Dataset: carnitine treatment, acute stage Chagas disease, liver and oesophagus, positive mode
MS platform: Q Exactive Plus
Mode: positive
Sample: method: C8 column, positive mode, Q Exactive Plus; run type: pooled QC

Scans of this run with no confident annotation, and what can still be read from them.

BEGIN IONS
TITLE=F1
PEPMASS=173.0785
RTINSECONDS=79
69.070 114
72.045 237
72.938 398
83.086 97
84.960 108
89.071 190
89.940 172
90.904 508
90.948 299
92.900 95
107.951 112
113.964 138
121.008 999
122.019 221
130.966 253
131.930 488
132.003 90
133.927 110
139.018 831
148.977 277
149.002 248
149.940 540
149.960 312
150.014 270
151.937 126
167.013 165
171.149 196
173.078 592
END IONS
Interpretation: Best ion formula, uncertain: C6H14NaO4+. This spectrum alone may not be enough to confirm it. Much of the strong signal is not assigned to this ion.

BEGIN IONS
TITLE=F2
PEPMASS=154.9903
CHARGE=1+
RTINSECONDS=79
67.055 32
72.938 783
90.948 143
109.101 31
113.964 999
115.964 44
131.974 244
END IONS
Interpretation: Likely inorganic or metal-containing ion.

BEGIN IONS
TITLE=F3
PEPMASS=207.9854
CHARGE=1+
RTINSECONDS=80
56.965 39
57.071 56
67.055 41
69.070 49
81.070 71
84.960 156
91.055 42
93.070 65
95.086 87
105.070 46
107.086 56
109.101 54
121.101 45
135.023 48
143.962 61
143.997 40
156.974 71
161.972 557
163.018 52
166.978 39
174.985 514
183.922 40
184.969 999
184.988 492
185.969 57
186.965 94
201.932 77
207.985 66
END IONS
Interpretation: No formula scored well. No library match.

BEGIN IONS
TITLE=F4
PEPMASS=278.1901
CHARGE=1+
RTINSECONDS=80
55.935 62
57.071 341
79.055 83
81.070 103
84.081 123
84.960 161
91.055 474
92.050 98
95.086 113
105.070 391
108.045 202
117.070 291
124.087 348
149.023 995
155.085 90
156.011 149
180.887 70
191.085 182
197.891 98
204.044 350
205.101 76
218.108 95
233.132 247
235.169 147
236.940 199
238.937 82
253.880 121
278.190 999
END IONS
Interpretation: Ion formula C20H24N+; adduct and structure open.

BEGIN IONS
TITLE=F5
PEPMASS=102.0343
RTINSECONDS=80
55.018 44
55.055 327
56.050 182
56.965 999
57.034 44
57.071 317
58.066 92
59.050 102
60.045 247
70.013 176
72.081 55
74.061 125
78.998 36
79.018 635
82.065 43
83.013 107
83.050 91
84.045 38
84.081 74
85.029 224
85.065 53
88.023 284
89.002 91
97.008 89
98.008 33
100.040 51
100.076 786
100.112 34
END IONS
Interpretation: No formula scored well. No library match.

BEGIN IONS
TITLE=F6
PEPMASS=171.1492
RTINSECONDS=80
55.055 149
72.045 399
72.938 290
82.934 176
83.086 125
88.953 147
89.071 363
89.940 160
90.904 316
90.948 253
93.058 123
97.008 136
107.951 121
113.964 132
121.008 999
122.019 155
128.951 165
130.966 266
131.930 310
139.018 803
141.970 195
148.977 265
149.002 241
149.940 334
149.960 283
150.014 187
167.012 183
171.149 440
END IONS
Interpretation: Best ion formula, uncertain: C9H19N2O+. A better scan would help confirm this. Much of the strong signal is not assigned to this ion.

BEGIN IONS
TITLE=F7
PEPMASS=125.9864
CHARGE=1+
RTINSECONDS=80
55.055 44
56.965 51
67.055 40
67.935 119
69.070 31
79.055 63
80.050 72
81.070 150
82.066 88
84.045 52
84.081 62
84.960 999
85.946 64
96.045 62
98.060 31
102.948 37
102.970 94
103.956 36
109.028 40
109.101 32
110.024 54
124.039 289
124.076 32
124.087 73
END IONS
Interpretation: No formula scored well. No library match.

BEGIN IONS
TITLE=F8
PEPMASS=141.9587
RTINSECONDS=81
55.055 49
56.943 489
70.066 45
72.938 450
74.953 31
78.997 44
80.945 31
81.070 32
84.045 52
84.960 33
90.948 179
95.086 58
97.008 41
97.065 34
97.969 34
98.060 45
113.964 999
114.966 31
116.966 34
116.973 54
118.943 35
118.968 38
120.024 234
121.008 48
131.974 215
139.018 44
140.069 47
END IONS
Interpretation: Reads as iron adduct ion (FeC3H4NO2+).

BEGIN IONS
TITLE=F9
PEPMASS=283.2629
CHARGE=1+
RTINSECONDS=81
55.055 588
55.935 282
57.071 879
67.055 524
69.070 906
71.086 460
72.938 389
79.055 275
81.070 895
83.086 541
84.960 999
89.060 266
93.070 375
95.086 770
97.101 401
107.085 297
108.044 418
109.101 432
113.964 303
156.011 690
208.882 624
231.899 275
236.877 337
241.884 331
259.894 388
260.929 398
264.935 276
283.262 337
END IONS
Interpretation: Ion formula C18H35O2+; adduct and structure open. Class: Fatty Acyls.
Fragment ions: 55.055 = C4H7+ | 57.071 = C4H9+ | 67.055 = C5H7+ | 69.070 = C5H9+ | 71.086 = C5H11+ | 79.055 = C6H7+ | 81.070 = C6H9+ | 83.086 = C6H11+ | 93.070 = C7H9+ (loss of C11H26O2) | 95.086 = C7H11+ (loss of C11H24O2) | 97.101 = C7H13+ (loss of C11H22O2) | 107.085 = C8H11+ (loss of C10H24O2) | 109.101 = C8H13+ (loss of C10H22O2) | 283.262 = C18H35O2+ (precursor)

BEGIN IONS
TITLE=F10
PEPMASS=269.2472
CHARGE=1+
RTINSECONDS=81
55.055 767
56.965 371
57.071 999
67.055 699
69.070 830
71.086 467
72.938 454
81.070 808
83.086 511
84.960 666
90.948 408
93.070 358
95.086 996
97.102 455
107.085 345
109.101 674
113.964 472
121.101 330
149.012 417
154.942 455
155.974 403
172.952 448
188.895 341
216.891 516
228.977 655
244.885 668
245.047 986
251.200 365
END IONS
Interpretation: C17H33O2+; most likely C17H32O2 as [M+H]+. No structure assigned.

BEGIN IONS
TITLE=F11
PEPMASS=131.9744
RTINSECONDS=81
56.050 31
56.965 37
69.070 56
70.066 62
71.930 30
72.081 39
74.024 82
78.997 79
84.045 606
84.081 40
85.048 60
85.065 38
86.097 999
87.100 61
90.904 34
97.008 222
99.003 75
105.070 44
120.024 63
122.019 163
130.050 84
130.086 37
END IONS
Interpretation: No formula scored well. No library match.

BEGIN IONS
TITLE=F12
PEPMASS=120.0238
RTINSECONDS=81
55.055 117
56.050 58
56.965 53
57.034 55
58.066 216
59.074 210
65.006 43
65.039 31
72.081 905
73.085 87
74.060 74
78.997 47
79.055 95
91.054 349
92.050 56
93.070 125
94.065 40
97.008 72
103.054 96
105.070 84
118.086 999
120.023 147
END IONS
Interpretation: Fragments with one fitting formula: 57.034 C3H5O+, 55.055 C4H7+. No formula scored well. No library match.

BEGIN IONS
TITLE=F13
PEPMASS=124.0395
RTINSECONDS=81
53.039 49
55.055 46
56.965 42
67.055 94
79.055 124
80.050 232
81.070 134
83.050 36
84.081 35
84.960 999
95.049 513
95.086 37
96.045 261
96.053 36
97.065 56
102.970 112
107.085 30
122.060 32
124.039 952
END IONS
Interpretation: Best ion formula, uncertain: C6H6NO2+.

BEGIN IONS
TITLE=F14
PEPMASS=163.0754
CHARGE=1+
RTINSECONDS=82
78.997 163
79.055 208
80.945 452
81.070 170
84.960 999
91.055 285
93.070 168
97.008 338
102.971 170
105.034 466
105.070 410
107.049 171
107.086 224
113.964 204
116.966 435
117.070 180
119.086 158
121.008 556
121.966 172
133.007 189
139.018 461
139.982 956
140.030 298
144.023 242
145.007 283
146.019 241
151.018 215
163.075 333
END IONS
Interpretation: Best ion formula, uncertain: C10H11O2+. Much of the strong signal is not assigned to this ion.

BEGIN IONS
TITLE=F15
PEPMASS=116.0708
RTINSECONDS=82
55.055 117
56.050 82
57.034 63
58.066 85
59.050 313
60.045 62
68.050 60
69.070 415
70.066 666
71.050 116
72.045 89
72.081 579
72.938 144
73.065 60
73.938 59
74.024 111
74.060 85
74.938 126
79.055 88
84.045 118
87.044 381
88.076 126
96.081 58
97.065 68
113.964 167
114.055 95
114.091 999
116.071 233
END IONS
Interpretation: C5H10NO2+; most likely C5H9NO2 as [M+H]+. No structure assigned.
Fragment ions: 55.055 = C4H7+ (loss of CH3NO2) | 56.050 = C3H6N+ (loss of C2H4O2) | 57.034 = C3H5O+ (loss of C2H5NO) | 58.066 = C3H8N+ (loss of C2H2O2) | 59.050 = C3H7O+ (loss of C2H3NO) | 60.045 = C2H6NO+ (loss of C3H4O) | 68.050 = C4H6N+ (loss of CH4O2) | 70.066 = C4H8N+ (loss of CH2O2) | 71.050 = C4H7O+ (loss of CH3NO) | 72.045 = C3H6NO+ (loss of C2H4O) | 72.081 = C4H10N+ (loss of CO2) | 73.065 = C4H9O+ (loss of HNCO) | 74.024 = C2H4NO2+ (loss of C3H6) | 74.060 = C3H8NO+ (loss of C2H2O) | 84.045 = C4H6NO+ (loss of CH4O) | 87.044 = C4H7O2+ (loss of CH3N) | 88.076 = C4H10NO+ (loss of CO) | 116.071 = C5H10NO2+ (precursor)
Structure candidates for C5H9NO2 [M+H]+, most likely first: 0.06 Allylglycine, C=CCC(N)C(=O)O | 0.06 Proline, O=C(O)C1CCCN1 | 0.88 something else
